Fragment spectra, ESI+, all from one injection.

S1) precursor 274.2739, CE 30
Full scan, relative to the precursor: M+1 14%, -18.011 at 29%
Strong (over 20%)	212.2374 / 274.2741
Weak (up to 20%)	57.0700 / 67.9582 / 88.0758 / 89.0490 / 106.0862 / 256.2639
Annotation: [M+H]+ of C16H35NO2; a weak lead is Lauryldiethanolamine, CCCCCCCCCCCCN(CCO)CCO or something close to it. Retention 957 s.
Candidates for C16H35NO2 [M+H]+, with the chance of each: Lauryldiethanolamine, CCCCCCCCCCCCN(CCO)CCO 0.69 | none of these 0.31
Peak formulas, by exact mass: m/z 57.0700 C4H9+ | m/z 88.0758 C4H10NO+ | m/z 106.0862 C4H12NO2+ | m/z 212.2374 C14H30N+ (loss of C2H6O2) | m/z 256.2639 C16H34NO+ (loss of H2O) | m/z 274.2741 C16H36NO2+ precursor

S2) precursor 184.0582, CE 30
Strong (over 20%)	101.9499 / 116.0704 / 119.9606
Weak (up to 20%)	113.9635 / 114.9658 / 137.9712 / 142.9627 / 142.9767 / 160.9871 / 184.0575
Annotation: Likely inorganic or metal-containing ion. The spectrum may be mixed. Retention 958 s.

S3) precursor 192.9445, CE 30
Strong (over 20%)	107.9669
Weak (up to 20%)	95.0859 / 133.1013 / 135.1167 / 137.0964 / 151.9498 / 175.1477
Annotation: Formula: undetermined. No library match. Retention 958 s.

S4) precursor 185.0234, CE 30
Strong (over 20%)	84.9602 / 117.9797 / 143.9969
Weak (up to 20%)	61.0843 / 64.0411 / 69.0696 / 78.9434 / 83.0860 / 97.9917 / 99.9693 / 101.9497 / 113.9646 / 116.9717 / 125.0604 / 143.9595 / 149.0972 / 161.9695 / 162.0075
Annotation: Likely inorganic or metal-containing ion. The spectrum may be mixed. Retention 960 s.

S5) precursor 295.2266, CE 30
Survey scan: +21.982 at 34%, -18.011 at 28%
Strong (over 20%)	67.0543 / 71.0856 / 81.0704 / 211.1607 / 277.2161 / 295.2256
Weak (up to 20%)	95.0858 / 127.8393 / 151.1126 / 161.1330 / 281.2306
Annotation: Ion formula C18H31O3+; adduct and structure open. Retention 960 s.
Peak formulas, by exact mass: m/z 67.0543 C5H7+ | m/z 71.0856 C5H11+ | m/z 81.0704 C6H9+ | m/z 95.0858 C7H11+ | m/z 151.1126 C10H15O+ | m/z 161.1330 C12H17+ | m/z 277.2161 C18H29O2+ (loss of H2O) | m/z 295.2256 C18H31O3+ precursor

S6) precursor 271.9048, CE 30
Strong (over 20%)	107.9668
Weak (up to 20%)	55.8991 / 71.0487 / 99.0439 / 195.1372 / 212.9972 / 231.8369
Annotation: Likely inorganic or metal-containing ion. This scan alone may not settle the call. Retention 961 s.

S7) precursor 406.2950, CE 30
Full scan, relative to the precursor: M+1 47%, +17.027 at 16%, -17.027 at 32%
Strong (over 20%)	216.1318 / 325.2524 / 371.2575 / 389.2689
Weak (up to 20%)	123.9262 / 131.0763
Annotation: Tentatively 3,12-Diketocholanic acid, CC(CCC(=O)O)C1CCC2C3CCC4CC(=O)CCC4(C)C3CC(=O)C12C (C24H36O4, [M+NH4]+). Likely class: Steroids and steroid derivatives. Retention 961 s.
Candidates for C24H36O4 [M+NH4]+, with the chance of each: 3,12-Diketocholanic acid, CC(CCC(=O)O)C1CCC2C3CCC4CC(=O)CCC4(C)C3CC(=O)C12C 0.58 | 3,7-Diketocholanic acid, CC(CCC(=O)O)C1CCC2C3C(=O)CC4CC(=O)CCC4(C)C3CCC12C 0.07 | 7,12-Dioxo-5beta-cholan-24-oic acid, CC(CCC(=O)O)C1CCC2C3C(=O)CC4CCCCC4(C)C3CC(=O)C12C 0.03 | none of these 0.32
Peak formulas, by exact mass: m/z 325.2524 C23H33O+ (loss of CH7NO3) | m/z 371.2575 C24H35O3+ (loss of H2O + NH3) | m/z 389.2689 C24H37O4+ (loss of NH3)

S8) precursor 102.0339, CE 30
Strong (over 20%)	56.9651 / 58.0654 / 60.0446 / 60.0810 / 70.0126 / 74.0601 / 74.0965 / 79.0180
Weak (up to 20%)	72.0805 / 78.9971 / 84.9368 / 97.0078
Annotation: Formula: undetermined. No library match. The spectrum may be mixed. Retention 962 s.

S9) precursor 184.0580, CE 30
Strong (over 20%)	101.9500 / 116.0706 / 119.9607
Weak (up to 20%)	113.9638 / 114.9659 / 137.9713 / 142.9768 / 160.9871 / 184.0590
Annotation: Likely inorganic or metal-containing ion. The spectrum may be mixed. Retention 963 s.

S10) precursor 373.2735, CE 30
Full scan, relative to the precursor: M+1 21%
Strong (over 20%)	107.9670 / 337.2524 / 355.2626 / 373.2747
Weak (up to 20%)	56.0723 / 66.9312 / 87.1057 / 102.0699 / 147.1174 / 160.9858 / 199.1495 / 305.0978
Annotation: Likely formula C24H36O3 ([M+H]+, ion C24H37O3+). Likely class: Steroids and steroid derivatives. Retention 964 s.
Candidates for C24H40O5 [M+H-2H2O]+, with the chance of each: cholic acid, CC(CCC(=O)O)C1CCC2C3C(O)CC4CC(O)CCC4(C)C3CC(O)C12C 0.18 | none of these 0.82
Peak formulas, by exact mass: m/z 147.1174 C11H15+ | m/z 337.2524 C24H33O+ (loss of 2 H2O) | m/z 355.2626 C24H35O2+ (loss of H2O) | m/z 373.2747 C24H37O3+ precursor

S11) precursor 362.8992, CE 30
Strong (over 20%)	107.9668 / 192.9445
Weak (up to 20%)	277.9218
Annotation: Probably not a sample metabolite as such: salt cluster ion, N4O12Na5+. Retention 964 s.

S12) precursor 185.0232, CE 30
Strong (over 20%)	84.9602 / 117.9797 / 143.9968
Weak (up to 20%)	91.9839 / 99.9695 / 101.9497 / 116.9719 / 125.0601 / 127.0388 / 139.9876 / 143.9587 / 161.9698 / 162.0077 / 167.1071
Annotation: Likely inorganic or metal-containing ion. The spectrum may be mixed. Retention 966 s.

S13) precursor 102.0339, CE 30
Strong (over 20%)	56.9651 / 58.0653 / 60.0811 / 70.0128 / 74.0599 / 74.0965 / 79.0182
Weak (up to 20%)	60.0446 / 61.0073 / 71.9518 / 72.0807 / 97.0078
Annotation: Formula: undetermined. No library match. The spectrum may be mixed. Retention 967 s.

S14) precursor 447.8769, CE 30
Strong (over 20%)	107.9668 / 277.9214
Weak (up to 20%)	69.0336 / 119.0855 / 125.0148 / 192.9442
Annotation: Probably not a sample metabolite as such: salt cluster ion, N5O15Na6+. Retention 967 s.

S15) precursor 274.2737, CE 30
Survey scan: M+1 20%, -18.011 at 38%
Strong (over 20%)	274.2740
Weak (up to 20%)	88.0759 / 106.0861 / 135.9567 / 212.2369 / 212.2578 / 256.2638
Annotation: [M+H]+ of C16H35NO2; a weak lead is Lauryldiethanolamine, CCCCCCCCCCCCN(CCO)CCO or something close to it. Likely class: Organonitrogen compounds. Retention 969 s.
Candidates for C16H35NO2 [M+H]+, with the chance of each: Lauryldiethanolamine, CCCCCCCCCCCCN(CCO)CCO 0.68 | none of these 0.32
Peak formulas, by exact mass: m/z 88.0759 C4H10NO+ | m/z 106.0861 C4H12NO2+ | m/z 212.2369 C14H30N+ (loss of C2H6O2) | m/z 256.2638 C16H34NO+ (loss of H2O) | m/z 274.2740 C16H36NO2+ precursor

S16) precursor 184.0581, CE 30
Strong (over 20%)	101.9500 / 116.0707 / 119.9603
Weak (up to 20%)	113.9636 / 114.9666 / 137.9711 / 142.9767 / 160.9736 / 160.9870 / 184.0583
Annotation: Likely inorganic or metal-containing ion. The spectrum may be mixed. Retention 969 s.

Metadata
Mass spectrometer: Thermo Q Exactive Orbitrap
Run type: pooled QC
This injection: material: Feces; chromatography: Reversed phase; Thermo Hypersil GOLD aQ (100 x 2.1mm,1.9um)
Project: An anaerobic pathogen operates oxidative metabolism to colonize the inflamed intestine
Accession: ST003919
